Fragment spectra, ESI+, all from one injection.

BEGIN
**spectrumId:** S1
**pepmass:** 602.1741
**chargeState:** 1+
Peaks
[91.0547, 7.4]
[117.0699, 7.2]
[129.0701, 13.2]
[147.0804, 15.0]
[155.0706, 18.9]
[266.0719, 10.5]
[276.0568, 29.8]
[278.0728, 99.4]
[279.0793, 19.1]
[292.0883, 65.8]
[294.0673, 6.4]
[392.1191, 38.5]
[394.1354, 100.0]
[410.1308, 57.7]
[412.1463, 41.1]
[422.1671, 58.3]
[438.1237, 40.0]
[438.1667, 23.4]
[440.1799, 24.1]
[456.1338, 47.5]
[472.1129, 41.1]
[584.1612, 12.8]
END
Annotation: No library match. No confident formula. Low-mass fragments fit 155.0706 C8H11O3+, 129.0701 C10H9+, 117.0699 C9H9+, 91.0547 C7H7+. Elutes at 304 s.

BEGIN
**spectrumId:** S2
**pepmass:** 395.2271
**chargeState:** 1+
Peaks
[57.0342, 14.9] [C3H5O+]
[59.0499, 86.0] [C3H7O+]
[81.0342, 56.3] [C5H5O+]
[83.0499, 16.2] [C5H7O+]
[85.0289, 28.9] [C4H5O2+]
[87.0446, 27.8] [C4H7O2+]
[95.0496, 21.7] [C6H7O+]
[97.0290, 17.4] [C5H5O2+]
[99.0446, 28.1] [C5H7O2+]
[101.0602, 100.0] [C5H9O2+]
[109.0288, 17.6] [C6H5O2+]
[113.0602, 54.3] [C6H9O2+]
[117.0912, 13.8] [C6H13O2+]
[127.0394, 17.9] [C6H7O3+]
[139.0752, 24.0] [C8H11O2+]
[143.0702, 71.9] [C7H11O3+]
[155.0705, 69.0] [C8H11O3+]
[159.1017, 17.5] [C8H15O3+]
[167.0703, 97.5] [C9H11O3+]
[177.1121, 15.3] [C8H17O4+]
[185.0808, 41.2] [C9H13O4+]
[301.1640, 21.7] [C15H25O6+]
END
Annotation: Best ion formula, uncertain: C18H35O9+. Confidence 0.59. Elutes at 306 s.

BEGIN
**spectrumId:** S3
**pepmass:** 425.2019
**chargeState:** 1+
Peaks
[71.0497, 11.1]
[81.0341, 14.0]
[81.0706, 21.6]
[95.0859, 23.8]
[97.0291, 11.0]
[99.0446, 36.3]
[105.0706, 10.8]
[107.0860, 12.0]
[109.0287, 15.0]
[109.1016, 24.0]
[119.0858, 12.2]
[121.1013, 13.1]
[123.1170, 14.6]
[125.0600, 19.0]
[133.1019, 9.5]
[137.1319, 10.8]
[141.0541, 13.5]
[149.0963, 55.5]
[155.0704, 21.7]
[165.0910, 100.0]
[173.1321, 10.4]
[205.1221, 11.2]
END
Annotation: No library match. Formula candidates: C18H33O11+ (score 0.86, explains 92%). Top candidate: [M+H]+ of C18H32O11. If C18H33O11+: peaks explained: 205.1221 C13H17O2+, 173.1321 C13H17+, 165.0910 C10H13O2+, 155.0704 C8H11O3+, 149.0963 C10H13O+, 141.0541 C7H9O3+, 137.1319 C10H17+, 133.1019 C10H13+, 125.0600 C7H9O2+, 123.1170 C9H15+, 121.1013 C9H13+, 119.0858 C9H11+, 109.1016 C8H13+, 109.0287 C6H5O2+, 107.0860 C8H11+, 105.0706 C8H9+, 99.0446 C5H7O2+, 97.0291 C5H5O2+, 95.0859 C7H11+, 81.0706 C6H9+, 81.0341 C5H5O+, 71.0497 C4H7O+. Elutes at 308 s.

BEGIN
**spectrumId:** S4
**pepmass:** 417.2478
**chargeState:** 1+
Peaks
[57.0343, 14.2] [C3H5O+]
[59.0500, 100.0] [C3H7O+]
[81.0341, 14.0] [C5H5O+]
[81.0705, 18.2] [C6H9+]
[85.0653, 9.1] [C5H9O+]
[87.0448, 12.7] [C4H7O2+]
[95.0860, 12.5] [C7H11+]
[107.0859, 13.6] [C8H11+]
[109.0289, 26.6] [C6H5O2+]
[115.0758, 9.9] [C6H11O2+]
[117.0913, 8.0] [C6H13O2+]
[121.1016, 9.6] [C9H13+]
[125.0236, 12.2] [C6H5O3+]
[135.1170, 12.3] [C10H15+]
[145.0604, 24.3]
[149.0596, 8.6] [C9H9O2+]
[167.0708, 16.0] [C9H11O3+]
[312.2528, 8.3]
[358.3090, 9.5]
[399.2835, 8.7]
[399.3290, 8.5]
[417.2514, 23.0] [precursor]
END
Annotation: Best ion formula, uncertain: C21H37O8+. Confidence 0.61. Elutes at 308 s.

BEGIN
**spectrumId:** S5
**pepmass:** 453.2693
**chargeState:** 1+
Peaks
[57.0343, 13.6] [C3H5O+]
[59.0500, 100.0] [C3H7O+]
[69.0343, 16.1] [C4H5O+]
[81.0340, 47.1] [C5H5O+]
[85.0289, 31.4] [C4H5O2+]
[87.0447, 40.9] [C4H7O2+]
[99.0444, 13.1] [C5H7O2+]
[101.0601, 91.1] [C5H9O2+]
[109.0286, 22.8] [C6H5O2+]
[111.0446, 17.6] [C6H7O2+]
[113.0599, 32.2] [C6H9O2+]
[115.0756, 25.6] [C6H11O2+]
[117.0914, 25.9] [C6H13O2+]
[139.0759, 31.4] [C8H11O2+]
[143.0703, 64.6] [C7H11O3+]
[159.1017, 11.5] [C8H15O3+]
[165.0912, 13.7] [C10H13O2+]
[167.0703, 73.4] [C9H11O3+]
[185.0807, 32.5] [C9H13O4+]
[193.0862, 79.2] [C11H13O3+]
[217.1441, 12.3] [C11H21O4+]
[359.2084, 13.1] [C18H31O7+]
END
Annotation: C21H41O10+; most likely C21H40O10 as [M+H]+. No structure assigned. Confidence 0.75. Elutes at 312 s.

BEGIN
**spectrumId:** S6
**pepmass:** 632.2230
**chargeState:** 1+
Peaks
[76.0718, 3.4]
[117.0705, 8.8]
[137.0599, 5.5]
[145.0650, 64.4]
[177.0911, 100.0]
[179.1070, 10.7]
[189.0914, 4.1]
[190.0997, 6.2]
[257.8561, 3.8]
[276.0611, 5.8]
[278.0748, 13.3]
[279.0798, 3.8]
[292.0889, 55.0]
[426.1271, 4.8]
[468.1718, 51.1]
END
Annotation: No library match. Formula candidates: C33H34N3O10+ (score 0.11, explains 94%). Low-mass fragments fit 117.0705 C9H9+. Elutes at 316 s.

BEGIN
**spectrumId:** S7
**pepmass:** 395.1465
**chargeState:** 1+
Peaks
[57.0342, 3.2]
[59.0499, 8.9] [C3H7O+]
[81.0340, 6.9] [C5H5O+]
[81.0705, 2.9]
[83.0496, 2.9]
[95.0495, 4.5] [C6H7O+]
[99.0444, 8.1] [C5H7O2+]
[101.0601, 11.4] [C5H9O2+]
[113.0597, 5.4] [C6H9O2+]
[115.0369, 5.7] [C3H8NaO3+]
[125.0599, 4.7] [C7H9O2+]
[127.0752, 3.0]
[143.0707, 5.9] [C7H11O3+]
[155.0700, 18.4] [C8H11O3+]
[159.1015, 2.9]
[167.0701, 10.3] [C9H11O3+]
[185.0810, 4.7] [C9H13O4+]
[201.0525, 5.1] [C10H10NaO3+]
[216.0758, 87.7] [C11H13NaO3+•]
[217.0845, 3.8] [C11H14NaO3+]
[225.1125, 3.2]
[395.1466, 100.0] [precursor]
END
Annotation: [M+Na]+ of C21H24O6; best candidate, uncertain: C=CCc1cc(OC)c(OC(C)C(O)c2ccc3c(c2)OCO3)c(OC)c1. Confidence 0.60. Elutes at 317 s.
Ranked candidates for C21H24O6 [M+Na]+: 60% C=CCc1cc(OC)c(OC(C)C(O)c2ccc3c(c2)OCO3)c(OC)c1; 3% C=CCc1cc(OC)c(OC23CC(CC=C)C(=O)C=C2OCO3)c(OC)c1; 37% other

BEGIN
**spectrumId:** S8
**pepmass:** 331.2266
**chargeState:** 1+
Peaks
[67.0551, 4.6] [C5H7+]
[81.0704, 6.6] [C6H9+]
[95.0863, 8.7] [C7H11+]
[105.0702, 6.8] [C8H9+]
[107.0860, 5.0] [C8H11+]
[121.1013, 5.0] [C9H13+]
[133.1013, 13.0] [C10H13+]
[141.0546, 6.3] [C7H9O3+]
[155.0704, 5.2] [C8H11O3+]
[175.1117, 7.2] [C12H15O+]
[193.1224, 15.9] [C12H17O2+]
[201.0911, 18.7] [C13H13O2+]
[217.1225, 4.9] [C14H17O2+]
[225.1275, 4.9]
[233.1537, 5.3] [C15H21O2+]
[243.1377, 7.2] [C16H19O2+]
[257.1529, 6.0]
[271.1682, 8.9]
[285.1848, 4.7] [C19H25O2+]
[295.2037, 9.5]
[313.2161, 100.0] [C21H29O2+]
[331.2256, 11.4] [precursor]
END
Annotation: [M+H]+ of C21H30O3; a weak lead is 11-Hydroxy-THC, CCCCCc1cc(O)c2c(c1)OC(C)(C)C1CCC(CO)=CC21 or something close to it. Confidence 0.67. Elutes at 320 s.
Ranked candidates for C21H30O3 [M+H]+: 36% 11-Hydroxy-THC, CCCCCc1cc(O)c2c(c1)OC(C)(C)C1CCC(CO)=CC21; 18% 7-Hydroxycannabidiol, C=C(C)C1CCC(CO)=CC1c1c(O)cc(CCCCC)cc1O; 11% 8-Hydroxy-delta-9-THC, CCCCCc1cc(O)c2c(c1)OC(C)(C)C1CC(O)C(C)=CC21; 9% 6beta-hydroxycannabidiol, C=C(C)C1CC(O)C(C)=CC1c1c(O)cc(CCCCC)cc1O; 4% CCCCCc1cc(O)c2c(c1)OC(C)(C)C1CC=C(C)C(O)C21; 22% other

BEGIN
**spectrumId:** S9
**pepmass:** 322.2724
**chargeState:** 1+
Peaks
[63.0858, 4.8]
[67.0549, 14.2] [C5H7+]
[81.0703, 6.8] [C6H9+]
[83.0652, 6.1]
[90.9573, 5.6]
[94.0655, 11.2] [C6H8N+]
[105.0705, 7.5] [C8H9+]
[119.0859, 9.4] [C9H11+]
[121.1019, 6.1] [C9H13+]
[133.1010, 8.5] [C10H13+]
[179.1434, 5.9] [C12H19O+]
[206.2456, 5.7]
[209.2297, 6.8]
[214.9071, 5.6]
[259.1597, 6.4]
[262.2533, 100.0] [C18H32N+]
[276.8475, 5.9]
[322.2741, 75.4] [precursor]
END
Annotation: C20H36NO2+; most likely C20H37NO3 as [M+H-H2O]+. No structure assigned. Confidence 0.71. Elutes at 321 s.

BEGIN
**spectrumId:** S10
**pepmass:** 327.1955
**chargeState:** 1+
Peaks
[69.0704, 7.1] [C5H9+]
[77.0059, 13.9]
[81.0703, 16.7] [C6H9+]
[83.0862, 6.9] [C6H11+]
[95.0164, 53.7]
[95.0861, 11.8] [C7H11+]
[119.0856, 14.7] [C9H11+]
[133.1013, 9.1] [C10H13+]
[137.0604, 7.7] [C8H9O2+]
[151.0757, 12.9] [C9H11O2+]
[161.0963, 43.1] [C11H13O+]
[163.0750, 6.5] [C10H11O2+]
[171.0808, 8.4] [C12H11O+]
[193.1230, 20.6] [C12H17O2+]
[202.0837, 9.2]
[203.1058, 9.0]
[231.1377, 9.9] [C15H19O2+]
[243.1393, 8.2] [C16H19O2+]
[281.1888, 10.8]
[299.2005, 56.9] [C20H27O2+]
[309.2589, 6.3]
[327.1950, 100.0] [precursor]
END
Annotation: [M+H-H2O]+ of C21H28O4; best candidate, uncertain: 11-Nor-9-carboxy-.DELTA.9-THC, CCCCCc1cc(O)c2c(c1)OC(C)(C)C1CCC(C(=O)O)=CC21. Confidence 0.60. Elutes at 323 s.
Ranked candidates for C21H28O4 [M+H-H2O]+: 60% 11-Nor-9-carboxy-.DELTA.9-THC, CCCCCc1cc(O)c2c(c1)OC(C)(C)C1CCC(C(=O)O)=CC21; 7% C=C(C)C1CCC(C(=O)O)=CC1c1c(O)cc(CCCCC)cc1O; 33% other

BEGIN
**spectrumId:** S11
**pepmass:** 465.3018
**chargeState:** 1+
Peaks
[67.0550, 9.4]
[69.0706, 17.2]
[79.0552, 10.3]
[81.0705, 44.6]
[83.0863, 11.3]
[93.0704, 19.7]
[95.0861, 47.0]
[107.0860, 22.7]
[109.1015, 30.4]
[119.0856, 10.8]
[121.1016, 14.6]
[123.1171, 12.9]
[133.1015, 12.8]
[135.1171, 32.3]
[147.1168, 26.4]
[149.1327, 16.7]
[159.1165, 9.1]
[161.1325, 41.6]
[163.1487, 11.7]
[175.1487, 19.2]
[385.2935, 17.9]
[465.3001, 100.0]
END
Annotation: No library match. Formula candidates: C27H45O4S+ (score 0.08, explains 96%). Low-mass fragments fit 163.1487 C12H19+, 161.1325 C12H17+, 159.1165 C12H15+, 149.1327 C11H17+, 147.1168 C11H15+, 135.1171 C10H15+, 133.1015 C10H13+, 123.1171 C9H15+, 121.1016 C9H13+, 119.0856 C9H11+, 109.1015 C8H13+, 107.0860 C8H11+, 95.0861 C7H11+, 93.0704 C7H9+, 83.0863 C6H11+, 81.0705 C6H9+, 69.0706 C5H9+, 67.0550 C5H7+. Elutes at 324 s.

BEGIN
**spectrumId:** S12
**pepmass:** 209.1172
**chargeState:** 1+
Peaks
[117.9597, 84.9]
[118.9679, 5.0]
[121.0649, 10.5] [C8H9O+]
[135.0805, 5.8] [C9H11O+]
[135.9701, 27.0]
[147.0803, 6.5] [C10H11O+]
[149.0959, 5.5] [C10H13O+]
[150.0663, 38.7]
[151.0750, 7.6] [C9H11O2+]
[162.0675, 9.1] [C10H10O2+•]
[163.0754, 6.1] [C10H11O2+]
[165.0551, 4.8] [C9H9O3+]
[166.0625, 8.5] [C9H10O3+•]
[167.9865, 6.9]
[168.0782, 24.3] [C9H12O3+•]
[177.0912, 8.9] [C11H13O2+]
[178.0990, 43.7] [C11H14O2+•]
[179.0703, 10.7] [C10H11O3+]
[181.0860, 64.8] [C10H13O3+]
[185.9975, 12.1]
[194.0938, 53.7] [C11H14O3+•]
[209.1172, 100.0] [precursor]
END
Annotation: The ion is C12H17O3+. Confidence 1.00. Elutes at 325 s.
Ranked candidates: 10% alpha-Asarone, CC=Cc1cc(OC)c(OC)cc1OC as [M+H]+; 10% Isoelemicin, CC=Cc1cc(OC)c(OC)c(OC)c1 as [M+H]+; 3% 1-(3,4,5-trimethoxyphenyl)propan-2-ol, COc1cc(CC(C)O)cc(OC)c1OC as [M+H-H2O]+ (in silico); 77% other

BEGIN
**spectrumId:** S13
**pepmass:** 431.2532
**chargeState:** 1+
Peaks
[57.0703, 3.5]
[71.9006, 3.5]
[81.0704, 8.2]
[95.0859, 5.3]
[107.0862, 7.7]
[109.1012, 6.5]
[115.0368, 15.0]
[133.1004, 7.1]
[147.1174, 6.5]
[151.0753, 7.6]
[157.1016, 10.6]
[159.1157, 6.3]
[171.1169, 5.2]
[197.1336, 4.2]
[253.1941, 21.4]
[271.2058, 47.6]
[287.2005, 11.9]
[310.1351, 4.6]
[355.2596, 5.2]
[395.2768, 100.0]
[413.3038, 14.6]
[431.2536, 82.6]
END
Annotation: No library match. No confident formula. Mass differences fit HCl to 395.2768. Low-mass fragments fit 171.1169 C13H15+, 157.1016 C12H13+, 147.1174 C11H15+, 109.1012 C8H13+, 107.0862 C8H11+, 95.0859 C7H11+, 81.0704 C6H9+. Elutes at 329 s.

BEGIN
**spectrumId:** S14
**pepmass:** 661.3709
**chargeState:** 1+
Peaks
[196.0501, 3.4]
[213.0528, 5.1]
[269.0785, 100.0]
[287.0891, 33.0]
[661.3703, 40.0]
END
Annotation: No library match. Formula candidates: C33H58O11P+ (score 0.58, explains 73%); C38H54NaO8+ (score 0.40, explains 77%). Top candidate: [M+H]+ of C33H57O11P. If C33H58O11P+: fragments: 287.0891 C9H20O8P+, 269.0785 C9H18O7P+, 213.0528 C6H14O6P+. Elutes at 338 s.

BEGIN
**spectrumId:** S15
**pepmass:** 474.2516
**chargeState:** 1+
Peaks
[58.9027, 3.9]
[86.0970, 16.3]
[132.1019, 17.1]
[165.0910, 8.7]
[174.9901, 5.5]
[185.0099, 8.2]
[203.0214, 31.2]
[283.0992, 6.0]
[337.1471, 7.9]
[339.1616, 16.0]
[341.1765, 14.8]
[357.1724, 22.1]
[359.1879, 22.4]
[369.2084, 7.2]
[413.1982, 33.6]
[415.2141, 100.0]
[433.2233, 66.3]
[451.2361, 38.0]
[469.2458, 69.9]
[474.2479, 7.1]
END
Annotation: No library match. No confident formula. Low-mass fragments fit 132.1019 C6H14NO2+, 86.0970 C5H12N+. Elutes at 339 s.

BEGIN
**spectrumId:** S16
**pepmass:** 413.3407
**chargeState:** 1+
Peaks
[50.9896, 5.5]
[57.0707, 8.2] [C4H9+]
[69.0706, 15.6] [C5H9+]
[81.0705, 14.6] [C6H9+]
[86.8792, 6.1]
[92.9523, 6.5]
[93.0706, 8.2] [C7H9+]
[95.0861, 14.9] [C7H11+]
[97.1018, 7.6] [C7H13+]
[99.0809, 6.8] [C6H11O+]
[107.0857, 7.3] [C8H11+]
[109.1012, 12.1] [C8H13+]
[123.0441, 22.8] [C7H7O2+]
[135.1165, 13.0] [C10H15+]
[151.0753, 100.0] [C9H11O2+]
[165.0916, 12.8] [C10H13O2+]
[177.0907, 22.2] [C11H13O2+]
[191.1067, 54.5] [C12H15O2+]
[205.1214, 29.4]
[288.1765, 7.3]
[301.1428, 9.0]
[413.3392, 14.9] [precursor]
END
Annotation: [M+H]+ of C28H44O2; a weak lead is CC(C)=CCCC(C)CCCC(C)=CCCC1(C)CCc2cc(O)c(C)c(C)c2O1 or something close to it. Likely class: Prenol lipids. Confidence 0.51. Elutes at 347 s.
Ranked candidates for C28H44O2 [M+H]+: 31% CC(C)=CCCC(C)CCCC(C)=CCCC1(C)CCc2cc(O)c(C)c(C)c2O1; 18% CC(=CCCC1(C)CCc2c(C)c(O)cc(C)c2O1)CCC=C(C)CCCC(C)C; 4% C=CC(C(C)CCC=C(C)CCCC(C)C)C1(C)CCc2c(C)c(O)cc(C)c2O1; 47% other

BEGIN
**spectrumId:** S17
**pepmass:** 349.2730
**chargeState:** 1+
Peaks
[67.0550, 2.4]
[69.0707, 3.8] [C5H9+]
[71.0863, 3.0] [C5H11+]
[81.0704, 5.8] [C6H9+]
[83.0862, 3.2] [C6H11+]
[95.0861, 4.6] [C7H11+]
[97.0653, 2.1]
[99.0808, 2.4]
[107.0859, 3.9] [C8H11+]
[109.0653, 3.9] [C7H9O+]
[109.1017, 3.2] [C8H13+]
[119.0858, 3.2] [C9H11+]
[121.1016, 4.6] [C9H13+]
[123.0807, 19.2] [C8H11O+]
[135.1175, 2.2]
[179.1431, 69.0] [C12H19O+]
[293.2112, 13.7] [C18H29O3+]
[331.2616, 6.3]
[349.2735, 100.0] [precursor]
END
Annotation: The ion is C22H37O3+. This scan alone may not settle the call. Confidence 0.95. Elutes at 348 s.
Ranked candidates for C22H36O3 [M+H]+: 37% 12,15-Epoxy-13,14-dimethyleicosa-10,12,14-trienoic acid, CCCCCc1oc(C=CCCCCCCCCC(=O)O)c(C)c1C; 63% other

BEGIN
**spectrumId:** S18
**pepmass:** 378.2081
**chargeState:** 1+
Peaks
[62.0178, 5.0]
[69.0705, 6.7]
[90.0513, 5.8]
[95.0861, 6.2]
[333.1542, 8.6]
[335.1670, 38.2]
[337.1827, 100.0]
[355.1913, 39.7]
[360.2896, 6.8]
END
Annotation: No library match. No confident formula. Low-mass fragments fit 95.0861 C7H11+, 69.0705 C5H9+. Elutes at 349 s.

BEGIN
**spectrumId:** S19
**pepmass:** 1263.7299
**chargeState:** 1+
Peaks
[253.0838, 11.8] [C14H14NaO3+]
[356.2650, 4.7]
[413.2661, 100.0] [C24H38NaO4+]
[510.9559, 3.1]
[643.3601, 46.0]
[869.4245, 3.1]
[1099.7589, 3.5]
END
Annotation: Best ion formula, uncertain: C76H104NaO14+. Another ion of the same compound would help confirm this. Confidence 0.70. Elutes at 362 s.

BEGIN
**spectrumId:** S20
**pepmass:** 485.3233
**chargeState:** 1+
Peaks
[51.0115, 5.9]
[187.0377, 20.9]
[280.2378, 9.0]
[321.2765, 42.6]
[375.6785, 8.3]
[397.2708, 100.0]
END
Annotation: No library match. Formula candidates: C28H46NaO5+ (score 0.09, explains 82%). Elutes at 363 s.

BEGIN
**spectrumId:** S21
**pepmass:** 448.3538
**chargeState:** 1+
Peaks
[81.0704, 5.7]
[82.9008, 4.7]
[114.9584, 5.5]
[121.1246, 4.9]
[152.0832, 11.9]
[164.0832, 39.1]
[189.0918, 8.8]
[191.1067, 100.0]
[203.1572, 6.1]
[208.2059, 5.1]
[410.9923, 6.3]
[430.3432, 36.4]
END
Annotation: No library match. Formula candidates: C26H46N3O3+ (score 0.82, explains 74%). Top candidate: [M+H]+ of C26H45N3O3. If C26H46N3O3+: fragment formulas: 430.3432 C26H44N3O2+, 208.2059 C14H26N+, 191.1067 C12H15O2+, 189.0918 C12H13O2+, 81.0704 C6H9+. Mass differences fit H2O to 430.3432. Elutes at 363 s.

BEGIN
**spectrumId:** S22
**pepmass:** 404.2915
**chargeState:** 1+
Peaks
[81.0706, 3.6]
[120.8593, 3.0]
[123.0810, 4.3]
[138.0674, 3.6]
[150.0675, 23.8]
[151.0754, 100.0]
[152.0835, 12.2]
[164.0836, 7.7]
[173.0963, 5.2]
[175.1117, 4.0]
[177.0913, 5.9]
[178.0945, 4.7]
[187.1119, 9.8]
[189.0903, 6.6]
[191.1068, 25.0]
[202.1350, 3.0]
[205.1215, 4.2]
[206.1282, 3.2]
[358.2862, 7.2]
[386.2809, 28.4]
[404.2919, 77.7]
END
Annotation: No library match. Formula candidates: C23H38N3O3+ (score 0.76, explains 91%). Top candidate: [M+H]+ of C23H37N3O3. If C23H38N3O3+: fragments: 386.2809 C23H36N3O2+, 358.2862 C22H36N3O+, 191.1068 C12H15O2+, 187.1119 C13H15O+, 177.0913 C11H13O2+, 175.1117 C12H15O+, 173.0963 C12H13O+, 151.0754 C9H11O2+, 123.0810 C8H11O+. Mass differences fit H2O to 386.2809. Elutes at 366 s.

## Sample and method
Species: Homo sapiens
Acquired on: Q Exactive
Clinical group: rheumatoid arthritis
Method: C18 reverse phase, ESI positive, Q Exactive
Treatment: anti-inflammatory diet
Time: visit T1
Extract: methanol-water (1:1)
Material: feces
Data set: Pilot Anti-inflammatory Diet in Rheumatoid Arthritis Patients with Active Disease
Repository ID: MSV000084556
